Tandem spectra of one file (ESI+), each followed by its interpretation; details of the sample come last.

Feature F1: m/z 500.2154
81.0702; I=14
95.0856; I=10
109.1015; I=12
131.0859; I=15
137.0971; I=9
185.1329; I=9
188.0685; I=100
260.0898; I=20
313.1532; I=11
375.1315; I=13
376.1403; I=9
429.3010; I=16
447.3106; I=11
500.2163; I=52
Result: Small ions: 131.0859 C10H11+, 109.1015 C8H13+, 81.0702 C6H9+. It comes off at 4.2 min.

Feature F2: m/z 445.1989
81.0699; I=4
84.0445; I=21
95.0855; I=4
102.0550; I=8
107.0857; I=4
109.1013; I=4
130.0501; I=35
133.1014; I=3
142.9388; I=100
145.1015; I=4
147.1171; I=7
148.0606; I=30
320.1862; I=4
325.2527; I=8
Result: Small ions: 148.0606 C5H10NO4+, 130.0501 C5H8NO3+, 84.0445 C4H6NO+. It comes off at 4.2 min.

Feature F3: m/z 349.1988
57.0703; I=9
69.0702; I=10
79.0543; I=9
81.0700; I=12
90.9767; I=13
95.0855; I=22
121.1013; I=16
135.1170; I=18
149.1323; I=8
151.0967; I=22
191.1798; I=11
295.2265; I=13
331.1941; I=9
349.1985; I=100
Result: Likely formula C18H30O5 ([M+Na]+, ion C18H30NaO5+). This scan alone may not settle the call. (p = 0.87). It comes off at 4.4 min.

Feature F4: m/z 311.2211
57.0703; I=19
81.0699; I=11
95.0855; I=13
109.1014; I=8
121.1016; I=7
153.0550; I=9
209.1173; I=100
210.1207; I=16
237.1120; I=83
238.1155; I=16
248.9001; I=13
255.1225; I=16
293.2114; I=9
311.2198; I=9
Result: Composition C18H31O4+; not identified further. Much of the strong signal is not assigned to this ion. It comes off at 4.5 min.

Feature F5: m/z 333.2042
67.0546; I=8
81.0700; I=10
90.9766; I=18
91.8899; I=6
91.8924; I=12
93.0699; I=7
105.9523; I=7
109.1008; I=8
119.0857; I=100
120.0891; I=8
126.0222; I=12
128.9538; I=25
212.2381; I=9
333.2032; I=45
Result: Likely formula C18H30O4 ([M+Na]+, ion C18H30NaO4+). This ion alone may not settle the call. (p = 0.84). It comes off at 5.3 min.

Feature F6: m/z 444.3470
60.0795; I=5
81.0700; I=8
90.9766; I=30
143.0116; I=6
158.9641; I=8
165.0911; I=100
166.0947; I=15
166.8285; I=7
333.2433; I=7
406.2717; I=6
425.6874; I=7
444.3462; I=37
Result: Best ion formula, uncertain: C28H46NO3+. (p = 0.75). It comes off at 6.2 min.

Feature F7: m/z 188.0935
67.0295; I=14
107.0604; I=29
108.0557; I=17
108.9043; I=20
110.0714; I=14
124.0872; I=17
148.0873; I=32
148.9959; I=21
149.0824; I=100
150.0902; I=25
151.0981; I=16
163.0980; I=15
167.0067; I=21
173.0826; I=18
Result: Candidate ion formulas, none certain: C9H10N5+ (score 0.56, explains 72%). Small ions: 124.0872 C6H10N3+, 108.0557 C5H6N3+, 107.0604 C6H7N2+. It comes off at 7.1 min.

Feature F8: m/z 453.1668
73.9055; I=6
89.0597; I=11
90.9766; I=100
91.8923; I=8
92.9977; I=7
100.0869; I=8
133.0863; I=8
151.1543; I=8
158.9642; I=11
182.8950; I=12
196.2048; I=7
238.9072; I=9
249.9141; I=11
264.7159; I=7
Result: Small ions: 133.0863 C6H13O3+, 100.0869 C4H10N3+, 89.0597 C4H9O2+. It comes off at 8.3 min.

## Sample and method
Organism or sample type: Homo sapiens
MS platform: Q Exactive
Preparation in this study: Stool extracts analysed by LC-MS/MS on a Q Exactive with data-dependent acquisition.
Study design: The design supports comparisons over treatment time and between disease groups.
Clinical group: Crohn's disease
Material: feces
Time: week 6
Dataset: Untargeted Metabolomics Samples UCSD
Keywords: untargeted metabolomics, LCMS
Repository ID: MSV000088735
